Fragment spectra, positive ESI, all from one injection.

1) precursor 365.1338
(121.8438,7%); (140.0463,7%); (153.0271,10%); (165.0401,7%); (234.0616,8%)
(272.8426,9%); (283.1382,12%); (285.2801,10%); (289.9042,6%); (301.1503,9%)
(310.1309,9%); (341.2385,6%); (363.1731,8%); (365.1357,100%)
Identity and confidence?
Ion formula probably C20H22NaO5+. Another ion of the same compound would help confirm this. Retention time: 147 s.

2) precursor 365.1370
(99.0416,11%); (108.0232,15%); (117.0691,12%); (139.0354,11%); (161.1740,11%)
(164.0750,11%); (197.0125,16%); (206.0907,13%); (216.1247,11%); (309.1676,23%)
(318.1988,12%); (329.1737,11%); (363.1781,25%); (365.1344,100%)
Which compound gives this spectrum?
Ion formula probably C20H22NaO5+. This spectrum alone may not be enough to confirm it. Retention time: 217 s.

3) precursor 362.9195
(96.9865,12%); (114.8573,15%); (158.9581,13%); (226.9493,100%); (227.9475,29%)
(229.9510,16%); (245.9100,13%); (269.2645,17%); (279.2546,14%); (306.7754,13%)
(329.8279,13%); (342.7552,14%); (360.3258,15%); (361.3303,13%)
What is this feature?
Reads as inorganic or metal-containing ion. Retention time: 532 s.

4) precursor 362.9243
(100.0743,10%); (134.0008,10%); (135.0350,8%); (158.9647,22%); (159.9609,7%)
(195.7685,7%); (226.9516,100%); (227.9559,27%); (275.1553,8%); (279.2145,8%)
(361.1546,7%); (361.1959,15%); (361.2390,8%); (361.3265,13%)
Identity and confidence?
Reads as inorganic or metal-containing ion. A better scan would help confirm this. Retention time: 562 s.

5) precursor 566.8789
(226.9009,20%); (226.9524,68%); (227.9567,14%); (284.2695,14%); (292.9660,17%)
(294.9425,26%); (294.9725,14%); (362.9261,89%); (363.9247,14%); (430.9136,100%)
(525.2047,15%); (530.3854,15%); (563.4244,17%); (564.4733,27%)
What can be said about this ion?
Reads as inorganic or metal-containing ion. Retention time: 588 s.

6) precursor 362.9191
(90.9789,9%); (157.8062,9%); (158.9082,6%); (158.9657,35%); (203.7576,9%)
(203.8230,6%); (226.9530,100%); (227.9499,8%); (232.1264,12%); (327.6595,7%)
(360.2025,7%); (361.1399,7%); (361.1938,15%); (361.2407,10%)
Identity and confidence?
Reads as inorganic or metal-containing ion. Retention time: 593 s.

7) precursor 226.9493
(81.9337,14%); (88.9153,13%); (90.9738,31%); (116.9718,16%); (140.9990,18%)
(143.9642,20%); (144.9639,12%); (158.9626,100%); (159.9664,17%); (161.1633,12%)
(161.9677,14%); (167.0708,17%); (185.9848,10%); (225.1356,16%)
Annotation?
Reads as inorganic or metal-containing ion. Retention time: 595 s.

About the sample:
Source: Homo sapiens
MS platform: maXis
Study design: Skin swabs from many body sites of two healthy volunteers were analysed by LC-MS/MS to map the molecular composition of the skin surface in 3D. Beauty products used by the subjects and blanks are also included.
Clinical group: healthy
Extract: ethanol-water (1:1)
Method: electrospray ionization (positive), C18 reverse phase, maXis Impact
Material: skin swab
Title: 3D molecular analysis of skin surface -man -Woman. MS/MS Data
Accession: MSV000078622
